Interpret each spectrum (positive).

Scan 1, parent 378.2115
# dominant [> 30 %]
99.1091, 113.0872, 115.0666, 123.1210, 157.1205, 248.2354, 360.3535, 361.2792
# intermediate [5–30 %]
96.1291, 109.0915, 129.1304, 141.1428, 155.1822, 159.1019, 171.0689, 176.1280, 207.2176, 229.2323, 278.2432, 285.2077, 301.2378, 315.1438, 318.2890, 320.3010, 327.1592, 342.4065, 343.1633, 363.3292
Low-mass fragments fit 159.1019 C8H15O3+. No confident formula. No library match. Elutes at 3.6 min.

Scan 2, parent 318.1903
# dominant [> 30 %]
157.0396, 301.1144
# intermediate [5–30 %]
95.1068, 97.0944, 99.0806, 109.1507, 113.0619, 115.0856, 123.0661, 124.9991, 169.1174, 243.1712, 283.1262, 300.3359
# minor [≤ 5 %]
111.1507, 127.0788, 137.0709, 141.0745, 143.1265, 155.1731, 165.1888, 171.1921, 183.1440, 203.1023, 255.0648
Ion formula C15H28NO6+; adduct and structure open. A better scan would help confirm this. Some main peaks are unassigned, so the spectrum may be mixed. Elutes at 3.1 min.

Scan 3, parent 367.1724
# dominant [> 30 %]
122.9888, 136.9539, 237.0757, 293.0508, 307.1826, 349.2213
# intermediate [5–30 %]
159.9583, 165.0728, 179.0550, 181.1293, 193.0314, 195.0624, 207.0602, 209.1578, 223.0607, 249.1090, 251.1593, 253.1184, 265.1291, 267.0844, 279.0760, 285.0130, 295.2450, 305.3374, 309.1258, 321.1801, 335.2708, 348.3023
Tentative composition C17H28NaO7+. A better scan would help confirm this. Some main peaks are unassigned, so the spectrum may be mixed. Elutes at 2.7 min.

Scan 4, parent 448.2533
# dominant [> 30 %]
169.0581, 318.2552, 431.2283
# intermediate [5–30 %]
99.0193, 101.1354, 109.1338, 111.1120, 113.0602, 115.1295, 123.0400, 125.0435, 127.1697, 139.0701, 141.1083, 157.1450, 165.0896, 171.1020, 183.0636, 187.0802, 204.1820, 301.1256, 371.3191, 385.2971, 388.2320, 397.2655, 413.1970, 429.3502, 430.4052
Mass differences fit NH3 to 431.2283. Low-mass fragments fit 171.1020 C9H15O3+, 157.1450 C7H17N4+, 113.0602 C6H9O2+, 99.0193 C3H3N2O2+. No confident formula. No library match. Elutes at 3.7 min.

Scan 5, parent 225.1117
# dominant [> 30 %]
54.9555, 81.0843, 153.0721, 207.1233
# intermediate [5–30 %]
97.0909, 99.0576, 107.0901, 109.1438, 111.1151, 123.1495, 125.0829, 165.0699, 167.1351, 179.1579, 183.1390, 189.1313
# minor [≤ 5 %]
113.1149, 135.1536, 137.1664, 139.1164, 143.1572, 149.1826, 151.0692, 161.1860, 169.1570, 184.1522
Ion formula C12H17O4+; adduct and structure open. A better scan would help confirm this. Some main peaks are unassigned, so the spectrum may be mixed. Elutes at 3.7 min.

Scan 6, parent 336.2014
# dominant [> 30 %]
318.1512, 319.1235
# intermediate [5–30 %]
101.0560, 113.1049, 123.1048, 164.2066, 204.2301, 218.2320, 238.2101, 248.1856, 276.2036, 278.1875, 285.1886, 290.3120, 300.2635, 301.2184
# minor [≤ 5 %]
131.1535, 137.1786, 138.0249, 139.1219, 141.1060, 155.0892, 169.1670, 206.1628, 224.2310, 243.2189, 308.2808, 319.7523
Tentative composition C15H30NO7+. This ion alone may not settle the call. Some main peaks are unassigned, so the spectrum may be mixed. Elutes at 3.3 min.

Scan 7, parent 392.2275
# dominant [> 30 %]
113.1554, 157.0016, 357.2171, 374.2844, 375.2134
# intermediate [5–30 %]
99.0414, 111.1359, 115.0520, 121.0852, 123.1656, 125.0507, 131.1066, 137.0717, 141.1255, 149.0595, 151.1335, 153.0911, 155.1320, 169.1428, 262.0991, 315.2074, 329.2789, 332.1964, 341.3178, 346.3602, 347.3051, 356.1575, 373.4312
Tentative composition C18H34NO8+. A better scan would help confirm this. Some main peaks are unassigned, so the spectrum may be mixed. Elutes at 3.5 min.

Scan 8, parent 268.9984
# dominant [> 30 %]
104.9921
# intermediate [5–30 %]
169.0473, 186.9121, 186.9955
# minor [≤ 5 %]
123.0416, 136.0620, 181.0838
Likely salt cluster ion: C6H9O6Na4+. A better scan would help confirm this. Elutes at 2.7 min.

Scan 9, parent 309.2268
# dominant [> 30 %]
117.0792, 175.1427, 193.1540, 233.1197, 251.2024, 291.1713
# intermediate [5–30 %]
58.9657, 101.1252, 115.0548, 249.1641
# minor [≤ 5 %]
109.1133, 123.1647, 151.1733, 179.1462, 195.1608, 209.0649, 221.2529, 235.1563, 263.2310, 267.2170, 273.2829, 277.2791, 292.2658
Ion formula C15H33O6+; adduct and structure open. A better scan would help confirm this. Some main peaks are unassigned, so the spectrum may be mixed. Elutes at 3.0 min.

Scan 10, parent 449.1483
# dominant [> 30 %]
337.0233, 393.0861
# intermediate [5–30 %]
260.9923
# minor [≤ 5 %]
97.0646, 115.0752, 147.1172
Mass differences fit C4H8 to 393.0861. Ranked ion formulas (unconfirmed): C20H25N4O6S+ 0.26. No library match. Elutes at 3.1 min.

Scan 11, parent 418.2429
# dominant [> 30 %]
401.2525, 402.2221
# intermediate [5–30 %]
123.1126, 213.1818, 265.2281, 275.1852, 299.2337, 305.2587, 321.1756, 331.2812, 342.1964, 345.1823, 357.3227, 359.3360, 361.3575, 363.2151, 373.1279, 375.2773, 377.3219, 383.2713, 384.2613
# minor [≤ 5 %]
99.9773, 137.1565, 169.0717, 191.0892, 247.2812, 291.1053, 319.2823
Tentative composition C20H36NO8+. A better scan would help confirm this. Some main peaks are unassigned, so the spectrum may be mixed. Elutes at 3.3 min.

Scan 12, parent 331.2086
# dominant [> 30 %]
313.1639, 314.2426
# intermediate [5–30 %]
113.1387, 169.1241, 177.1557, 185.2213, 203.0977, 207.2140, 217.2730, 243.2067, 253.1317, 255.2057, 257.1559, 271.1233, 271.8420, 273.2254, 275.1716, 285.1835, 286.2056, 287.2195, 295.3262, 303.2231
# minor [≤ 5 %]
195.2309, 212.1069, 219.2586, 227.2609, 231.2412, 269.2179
Ion formula C15H32NaO6+; adduct and structure open. This ion alone may not settle the call. Some main peaks are unassigned, so the spectrum may be mixed. Elutes at 3.0 min.

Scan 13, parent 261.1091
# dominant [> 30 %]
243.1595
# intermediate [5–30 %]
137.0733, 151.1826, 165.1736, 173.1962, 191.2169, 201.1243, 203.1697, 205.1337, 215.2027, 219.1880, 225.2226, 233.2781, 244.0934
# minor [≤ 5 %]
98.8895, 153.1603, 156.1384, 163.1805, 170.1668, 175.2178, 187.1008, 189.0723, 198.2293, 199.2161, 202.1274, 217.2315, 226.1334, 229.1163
Tentative composition C13H18NaO4+. Some main peaks are unassigned, so the spectrum may be mixed. Elutes at 3.5 min.

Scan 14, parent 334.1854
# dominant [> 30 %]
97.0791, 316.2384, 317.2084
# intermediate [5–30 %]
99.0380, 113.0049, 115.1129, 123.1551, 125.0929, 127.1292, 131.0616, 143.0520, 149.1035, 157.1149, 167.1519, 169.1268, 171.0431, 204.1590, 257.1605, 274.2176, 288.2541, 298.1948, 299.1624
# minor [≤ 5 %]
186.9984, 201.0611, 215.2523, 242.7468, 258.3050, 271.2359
Tentative composition C15H28NO7+. A better scan would help confirm this. Some main peaks are unassigned, so the spectrum may be mixed. Elutes at 3.2 min.

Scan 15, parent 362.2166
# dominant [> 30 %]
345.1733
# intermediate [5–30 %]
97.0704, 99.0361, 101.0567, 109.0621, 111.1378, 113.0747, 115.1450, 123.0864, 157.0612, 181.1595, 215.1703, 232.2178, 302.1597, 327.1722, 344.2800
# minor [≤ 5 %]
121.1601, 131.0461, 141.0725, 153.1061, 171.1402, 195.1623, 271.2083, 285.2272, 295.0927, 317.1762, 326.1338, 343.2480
Ion formula C17H32NO7+; adduct and structure open. A better scan would help confirm this. Some main peaks are unassigned, so the spectrum may be mixed. Elutes at 3.2 min.

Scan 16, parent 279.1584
# dominant [> 30 %]
149.0235 [C8H5O3+], 279.1578 [C16H23O4+ precursor]
# intermediate [5–30 %]
109.0647 [C7H9O+], 109.1012 [C8H13+], 111.0443 [C6H7O2+], 121.1011 [C9H13+], 123.0804 [C8H11O+], 123.1169 [C9H15+], 135.1170 [C10H15+], 137.0964 [C9H13O+], 139.1115 [C9H15O+], 149.1330 [C11H17+], 151.0755 [C9H11O2+], 151.1118 [C10H15O+], 151.1482 [C11H19+], 177.1270 [C12H17O+], 191.1050, 191.1427 [C13H19O+], 193.1581 [C13H21O+], 219.1759, 221.1159, 233.1163 [C14H17O3+], 233.1537 [C15H21O2+], 243.1380 [C16H19O2+], 261.1122, 261.1487 [C16H21O3+], 261.1848, 261.2216
Likely formula C16H22O4 ([M+H]+, ion C16H23O4+). A better scan would help confirm this. Elutes at 3.4 min.
Chance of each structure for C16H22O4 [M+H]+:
  Dibutyl phthalate, CCCCOC(=O)c1ccccc1C(=O)OCCCC 0.11
  none of these 0.89

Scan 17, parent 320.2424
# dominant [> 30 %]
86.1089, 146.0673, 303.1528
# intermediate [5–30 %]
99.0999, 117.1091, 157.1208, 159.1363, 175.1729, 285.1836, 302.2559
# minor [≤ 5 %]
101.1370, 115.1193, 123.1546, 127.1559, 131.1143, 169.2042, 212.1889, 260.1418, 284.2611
Tentative composition C16H34NO5+. A better scan would help confirm this. Some main peaks are unassigned, so the spectrum may be mixed. Elutes at 3.0 min.

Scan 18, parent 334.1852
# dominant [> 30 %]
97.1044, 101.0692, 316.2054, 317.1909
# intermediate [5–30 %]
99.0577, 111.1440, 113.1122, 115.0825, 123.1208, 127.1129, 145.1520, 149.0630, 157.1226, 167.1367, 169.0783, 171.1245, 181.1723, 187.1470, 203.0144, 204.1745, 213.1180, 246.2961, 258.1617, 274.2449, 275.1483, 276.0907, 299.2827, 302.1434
Tentative composition C15H28NO7+. A better scan would help confirm this. Some main peaks are unassigned, so the spectrum may be mixed. Elutes at 2.9 min.

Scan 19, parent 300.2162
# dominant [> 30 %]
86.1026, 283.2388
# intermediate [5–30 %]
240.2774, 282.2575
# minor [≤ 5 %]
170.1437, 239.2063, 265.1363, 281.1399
Ion formula C16H30NO4+; adduct and structure open. A better scan would help confirm this. Some main peaks are unassigned, so the spectrum may be mixed. Elutes at 3.6 min.

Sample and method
Organism: Homo sapiens
Mass spectrometer: LTQ Orbitrap Velos
Treatment: mock infection (no virus)
Time: 72 h
Material: hepatocarcinoma cell line cells
Method: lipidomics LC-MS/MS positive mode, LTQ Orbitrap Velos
Extract: chloroform/methanol lipid phase (MPLEx)
Dataset: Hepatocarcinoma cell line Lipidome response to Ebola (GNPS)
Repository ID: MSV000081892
